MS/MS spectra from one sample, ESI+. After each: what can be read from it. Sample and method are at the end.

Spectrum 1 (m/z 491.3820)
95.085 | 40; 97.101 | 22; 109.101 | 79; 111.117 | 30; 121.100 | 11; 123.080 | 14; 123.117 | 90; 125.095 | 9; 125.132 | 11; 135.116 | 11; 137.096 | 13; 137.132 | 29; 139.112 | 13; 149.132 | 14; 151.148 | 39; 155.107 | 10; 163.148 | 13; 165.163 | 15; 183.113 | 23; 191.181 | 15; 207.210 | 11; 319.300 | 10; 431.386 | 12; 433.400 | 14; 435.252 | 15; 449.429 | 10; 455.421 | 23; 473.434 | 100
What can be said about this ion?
Low-mass fragments fit 165.163 C12H21+, 163.148 C12H19+, 155.107 C9H15O2+, 151.148 C11H19+, 149.132 C11H17+, 139.112 C9H15O+, 137.132 C10H17+, 137.096 C9H13O+, 135.116 C10H15+, 125.132 C9H17+, 123.117 C9H15+, 123.080 C8H11O+, 111.117 C8H15+, 109.101 C8H13+, 97.101 C7H13+, 95.085 C7H11+. RT 39.2 min.

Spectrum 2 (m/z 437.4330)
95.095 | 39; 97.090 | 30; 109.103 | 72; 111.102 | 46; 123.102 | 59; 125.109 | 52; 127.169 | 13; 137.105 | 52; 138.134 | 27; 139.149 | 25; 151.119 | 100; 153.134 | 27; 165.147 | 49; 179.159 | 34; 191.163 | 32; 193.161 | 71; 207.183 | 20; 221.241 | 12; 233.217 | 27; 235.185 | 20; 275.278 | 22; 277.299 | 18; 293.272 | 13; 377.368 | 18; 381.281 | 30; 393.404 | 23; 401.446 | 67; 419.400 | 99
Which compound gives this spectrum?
Ion formula C29H57O2+; adduct and structure open. A better scan would help confirm this. Much of the strong signal is not assigned to this ion. RT 39.3 min.

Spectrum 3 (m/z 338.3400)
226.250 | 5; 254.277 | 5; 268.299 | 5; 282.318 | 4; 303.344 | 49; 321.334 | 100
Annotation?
Ion formula C22H44NO+; adduct and structure open. A better scan would help confirm this. Much of the strong signal is not assigned to this ion. RT 39.3 min.

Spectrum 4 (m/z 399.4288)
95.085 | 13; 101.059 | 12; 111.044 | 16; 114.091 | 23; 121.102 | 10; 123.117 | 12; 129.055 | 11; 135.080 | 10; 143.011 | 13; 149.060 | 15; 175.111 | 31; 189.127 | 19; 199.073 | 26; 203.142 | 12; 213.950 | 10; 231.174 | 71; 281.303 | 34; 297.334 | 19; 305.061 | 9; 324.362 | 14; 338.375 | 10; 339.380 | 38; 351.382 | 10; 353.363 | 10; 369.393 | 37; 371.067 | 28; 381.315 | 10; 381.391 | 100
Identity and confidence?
Low-mass fragments fit 135.080 C9H11O+, 129.055 C6H9O3+, 123.117 C9H15+, 114.091 C6H12NO+, 111.044 C6H7O2+, 95.085 C7H11+. RT 39.4 min.

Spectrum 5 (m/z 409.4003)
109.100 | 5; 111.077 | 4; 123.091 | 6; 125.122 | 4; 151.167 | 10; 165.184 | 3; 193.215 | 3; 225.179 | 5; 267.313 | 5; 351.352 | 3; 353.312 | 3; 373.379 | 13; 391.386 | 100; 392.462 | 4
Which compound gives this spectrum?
Ion formula C27H53O2+; adduct and structure open. A better scan would help confirm this. RT 39.6 min.

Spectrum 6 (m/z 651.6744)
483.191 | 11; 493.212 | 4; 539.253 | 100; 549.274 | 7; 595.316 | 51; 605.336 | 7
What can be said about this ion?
Ion formula C42H87N2O2+; adduct and structure open. A better scan would help confirm this. Much of the strong signal is not assigned to this ion. RT 40.0 min.

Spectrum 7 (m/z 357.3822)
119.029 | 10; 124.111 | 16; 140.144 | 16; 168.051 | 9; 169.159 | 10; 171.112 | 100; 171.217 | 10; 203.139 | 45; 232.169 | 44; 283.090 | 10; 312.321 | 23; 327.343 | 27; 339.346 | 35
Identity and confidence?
Low-mass fragments fit 140.144 C9H18N+, 124.111 C8H14N+. RT 40.0 min.

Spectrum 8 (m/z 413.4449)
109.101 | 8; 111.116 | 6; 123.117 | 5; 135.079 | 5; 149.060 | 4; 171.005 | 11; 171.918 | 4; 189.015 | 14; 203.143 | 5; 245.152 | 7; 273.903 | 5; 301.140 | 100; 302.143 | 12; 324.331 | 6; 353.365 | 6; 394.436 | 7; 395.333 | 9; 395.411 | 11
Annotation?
Low-mass fragments fit 111.116 C8H15+, 109.101 C8H13+. RT 40.1 min.

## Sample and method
Organism: Homo sapiens
MS platform: LTQ Orbitrap Velos
Preparation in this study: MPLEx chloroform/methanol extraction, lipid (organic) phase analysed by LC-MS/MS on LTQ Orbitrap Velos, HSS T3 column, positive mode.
Extract: MPLEx chloroform phase (lipids)
Time: 12 h
Method: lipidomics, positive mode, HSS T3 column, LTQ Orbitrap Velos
Treatment: mock infection
Material: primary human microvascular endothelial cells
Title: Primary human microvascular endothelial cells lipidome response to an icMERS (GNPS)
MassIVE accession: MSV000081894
